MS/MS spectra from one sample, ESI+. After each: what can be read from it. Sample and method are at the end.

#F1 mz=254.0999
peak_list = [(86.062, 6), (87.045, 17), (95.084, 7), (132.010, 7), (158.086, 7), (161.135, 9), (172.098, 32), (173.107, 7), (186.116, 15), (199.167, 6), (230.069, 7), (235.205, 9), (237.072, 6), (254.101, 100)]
Ion formula probably C10H17NNaO5+. Retention time: 5.8 min.

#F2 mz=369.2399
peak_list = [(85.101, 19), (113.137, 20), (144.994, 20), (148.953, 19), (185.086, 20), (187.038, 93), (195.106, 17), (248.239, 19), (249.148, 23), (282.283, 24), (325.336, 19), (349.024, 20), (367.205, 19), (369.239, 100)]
Small ions: 85.101 C6H13+. Retention time: 5.8 min.

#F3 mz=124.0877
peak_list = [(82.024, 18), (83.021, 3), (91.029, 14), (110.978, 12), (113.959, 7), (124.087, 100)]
Ion formula probably C6H10N3+. This scan alone may not settle the call. Retention time: 5.8 min.

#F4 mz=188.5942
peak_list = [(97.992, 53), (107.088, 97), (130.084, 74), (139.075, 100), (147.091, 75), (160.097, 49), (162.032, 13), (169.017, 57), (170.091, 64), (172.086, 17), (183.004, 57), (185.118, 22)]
Unassigned. Retention time: 5.8 min.

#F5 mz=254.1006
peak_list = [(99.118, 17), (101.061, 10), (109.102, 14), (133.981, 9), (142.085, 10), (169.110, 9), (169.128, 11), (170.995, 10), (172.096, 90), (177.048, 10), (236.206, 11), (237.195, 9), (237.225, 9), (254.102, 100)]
Small ions: 101.061 C5H9O2+, 99.118 C7H15+. Retention time: 5.8 min.

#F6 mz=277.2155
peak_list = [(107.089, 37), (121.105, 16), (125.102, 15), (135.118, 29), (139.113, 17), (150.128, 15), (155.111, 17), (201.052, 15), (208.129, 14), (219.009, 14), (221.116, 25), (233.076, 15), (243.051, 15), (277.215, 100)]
Ion formula C18H29O2+; adduct and structure open. This scan alone may not settle the call. Much of the strong signal is not assigned to this ion. Retention time: 5.8 min.

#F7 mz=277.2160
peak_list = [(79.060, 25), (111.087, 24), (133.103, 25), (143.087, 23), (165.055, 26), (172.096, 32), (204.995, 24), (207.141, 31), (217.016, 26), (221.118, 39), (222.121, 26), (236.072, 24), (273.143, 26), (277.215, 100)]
Ion formula probably C18H29O2+. Much of the strong signal is not assigned to this ion. Retention time: 5.8 min.

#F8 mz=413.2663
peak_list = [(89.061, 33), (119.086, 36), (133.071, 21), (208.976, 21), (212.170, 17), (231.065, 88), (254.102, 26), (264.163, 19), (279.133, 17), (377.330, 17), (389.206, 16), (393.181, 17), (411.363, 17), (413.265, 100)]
Ion formula probably C24H38NaO4+. Much of the strong signal is not assigned to this ion. Retention time: 5.8 min.

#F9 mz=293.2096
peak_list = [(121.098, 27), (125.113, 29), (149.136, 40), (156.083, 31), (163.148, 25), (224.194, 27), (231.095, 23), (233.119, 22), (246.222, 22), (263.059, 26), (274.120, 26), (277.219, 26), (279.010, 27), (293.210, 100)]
Ion formula probably C18H29O3+. This scan alone may not settle the call. Much of the strong signal is not assigned to this ion. Retention time: 5.8 min.

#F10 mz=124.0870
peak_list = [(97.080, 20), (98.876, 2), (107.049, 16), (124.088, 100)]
Likely formula C6H9N3 ([M+H]+, ion C6H10N3+). Retention time: 5.8 min.

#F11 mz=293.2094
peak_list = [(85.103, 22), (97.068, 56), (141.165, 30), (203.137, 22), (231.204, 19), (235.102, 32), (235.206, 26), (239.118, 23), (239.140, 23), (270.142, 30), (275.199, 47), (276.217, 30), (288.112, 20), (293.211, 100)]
Ion formula C18H29O3+; adduct and structure open. This scan alone may not settle the call. Much of the strong signal is not assigned to this ion. Retention time: 5.9 min.

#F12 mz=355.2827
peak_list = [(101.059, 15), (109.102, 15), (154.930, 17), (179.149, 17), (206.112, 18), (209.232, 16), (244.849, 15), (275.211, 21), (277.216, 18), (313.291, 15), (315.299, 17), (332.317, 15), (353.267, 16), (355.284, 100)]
Ion formula probably C21H39O4+. This scan alone may not settle the call. Much of the strong signal is not assigned to this ion. Retention time: 5.9 min.

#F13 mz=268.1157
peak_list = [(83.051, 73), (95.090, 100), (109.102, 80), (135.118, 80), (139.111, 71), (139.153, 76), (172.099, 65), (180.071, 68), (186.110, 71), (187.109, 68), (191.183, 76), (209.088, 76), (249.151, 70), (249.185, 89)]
Small ions: 109.102 C8H13+. Retention time: 5.9 min.

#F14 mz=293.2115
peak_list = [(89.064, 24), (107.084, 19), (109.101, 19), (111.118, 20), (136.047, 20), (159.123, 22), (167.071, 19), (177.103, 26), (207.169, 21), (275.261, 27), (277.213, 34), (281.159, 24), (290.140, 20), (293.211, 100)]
Ion formula probably C18H29O3+. Much of the strong signal is not assigned to this ion. Retention time: 5.9 min.

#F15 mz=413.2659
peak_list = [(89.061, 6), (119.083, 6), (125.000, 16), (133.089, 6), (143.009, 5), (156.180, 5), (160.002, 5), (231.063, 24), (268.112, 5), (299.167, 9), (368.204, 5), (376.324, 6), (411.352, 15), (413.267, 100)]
Ion formula probably C19H42O7P+. This scan alone may not settle the call. Retention time: 5.9 min.

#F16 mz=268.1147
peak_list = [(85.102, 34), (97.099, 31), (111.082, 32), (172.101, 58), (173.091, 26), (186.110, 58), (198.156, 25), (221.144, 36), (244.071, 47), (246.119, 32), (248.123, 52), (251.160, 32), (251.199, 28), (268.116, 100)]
Small ions: 85.102 C6H13+. Retention time: 5.9 min.

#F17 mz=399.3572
peak_list = [(296.295, 100, "C19H38NO+"), (297.299, 23), (298.301, 4), (339.255, 5), (380.305, 3), (399.358, 21, "C23H47N2O3+ (precursor)")]
Likely formula C23H46N2O3 ([M+H]+, ion C23H47N2O3+). This scan alone may not settle the call. (p = 0.77). Retention time: 6.0 min.
Possible structures for C23H46N2O3 [M+H]+ (probability): pendecamaine, CCCCCCCCCCCCCCCC(=O)NCCC[N+](C)(C)CC(=O)[O-] 44%; other 56%

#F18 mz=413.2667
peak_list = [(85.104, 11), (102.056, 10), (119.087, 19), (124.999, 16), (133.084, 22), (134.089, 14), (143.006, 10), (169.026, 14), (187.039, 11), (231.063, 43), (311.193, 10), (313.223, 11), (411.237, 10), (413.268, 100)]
Ion formula probably C19H42O7P+. This scan alone may not settle the call. Retention time: 6.0 min.

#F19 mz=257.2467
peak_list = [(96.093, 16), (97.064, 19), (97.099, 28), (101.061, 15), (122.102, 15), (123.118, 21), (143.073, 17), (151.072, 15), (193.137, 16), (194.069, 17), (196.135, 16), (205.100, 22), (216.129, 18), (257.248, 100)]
Ion formula probably C16H33O2+. This scan alone may not settle the call. Much of the strong signal is not assigned to this ion. Retention time: 6.0 min.

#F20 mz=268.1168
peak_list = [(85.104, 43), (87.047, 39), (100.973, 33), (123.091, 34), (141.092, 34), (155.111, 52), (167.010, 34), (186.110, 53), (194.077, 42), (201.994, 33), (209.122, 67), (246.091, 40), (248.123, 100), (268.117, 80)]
Small ions: 141.092 C8H13O2+. Retention time: 6.0 min.

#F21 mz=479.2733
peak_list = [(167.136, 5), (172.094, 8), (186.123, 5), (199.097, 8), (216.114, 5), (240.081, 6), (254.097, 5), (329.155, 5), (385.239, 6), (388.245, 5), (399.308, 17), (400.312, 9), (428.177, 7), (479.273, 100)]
Neutral losses: HPO3 to 399.308. Retention time: 6.0 min.

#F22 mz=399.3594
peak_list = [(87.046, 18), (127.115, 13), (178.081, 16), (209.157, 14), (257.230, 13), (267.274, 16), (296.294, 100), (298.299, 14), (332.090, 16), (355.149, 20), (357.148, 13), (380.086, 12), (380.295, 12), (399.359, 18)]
Likely formula C23H46N2O3 ([M+H]+, ion C23H47N2O3+). Retention time: 6.1 min.

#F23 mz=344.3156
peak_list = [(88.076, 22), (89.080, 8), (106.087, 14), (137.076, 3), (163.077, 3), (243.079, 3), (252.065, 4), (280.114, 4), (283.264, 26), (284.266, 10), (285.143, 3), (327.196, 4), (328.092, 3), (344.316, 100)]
Likely formula C20H41NO3 ([M+H]+, ion C20H42NO3+). Retention time: 6.1 min.

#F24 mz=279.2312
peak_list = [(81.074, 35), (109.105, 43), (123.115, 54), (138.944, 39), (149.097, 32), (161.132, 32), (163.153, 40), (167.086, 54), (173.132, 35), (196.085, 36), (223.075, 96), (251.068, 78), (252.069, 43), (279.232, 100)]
Ion formula C18H31O2+; adduct and structure open. This scan alone may not settle the call. Much of the strong signal is not assigned to this ion. Retention time: 6.1 min.

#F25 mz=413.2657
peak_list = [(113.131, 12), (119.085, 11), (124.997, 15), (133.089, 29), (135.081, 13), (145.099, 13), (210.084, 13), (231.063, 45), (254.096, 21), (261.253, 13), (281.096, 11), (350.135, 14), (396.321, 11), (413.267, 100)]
Small ions: 135.081 C9H11O+, 119.085 C9H11+. Retention time: 6.1 min.

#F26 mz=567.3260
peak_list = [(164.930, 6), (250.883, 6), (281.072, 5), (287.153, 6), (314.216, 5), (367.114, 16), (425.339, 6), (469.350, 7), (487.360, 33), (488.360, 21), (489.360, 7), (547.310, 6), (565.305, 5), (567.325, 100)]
Neutral losses: HPO3 to 487.360, H3PO4 to 469.350. Retention time: 6.1 min.

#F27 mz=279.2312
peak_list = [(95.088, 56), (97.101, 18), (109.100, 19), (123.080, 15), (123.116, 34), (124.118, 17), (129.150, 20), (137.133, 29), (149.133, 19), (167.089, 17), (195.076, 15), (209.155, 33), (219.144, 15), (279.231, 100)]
Ion formula C18H31O2+; adduct and structure open. Retention time: 6.1 min.

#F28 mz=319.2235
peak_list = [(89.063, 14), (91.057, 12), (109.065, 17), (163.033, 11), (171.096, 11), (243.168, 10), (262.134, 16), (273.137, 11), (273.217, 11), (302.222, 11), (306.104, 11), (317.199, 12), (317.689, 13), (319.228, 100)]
Neutral losses: CH2O2 to 273.217. Small ions: 109.065 C7H9O+. Retention time: 6.1 min.

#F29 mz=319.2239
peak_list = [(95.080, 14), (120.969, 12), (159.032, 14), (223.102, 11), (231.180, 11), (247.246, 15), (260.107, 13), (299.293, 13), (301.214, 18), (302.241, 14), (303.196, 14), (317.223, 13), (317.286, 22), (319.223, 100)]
Ion formula probably C18H32NaO3+. This ion alone may not settle the call. Much of the strong signal is not assigned to this ion. Retention time: 6.1 min.

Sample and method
Species: Homo sapiens
Instrument: maXis
Preparation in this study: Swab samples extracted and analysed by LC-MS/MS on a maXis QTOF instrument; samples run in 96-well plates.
Sample: material: skin of right hand
Project: Amazon skin and environmental samples
Keywords: Amazon, skin, environment
Repository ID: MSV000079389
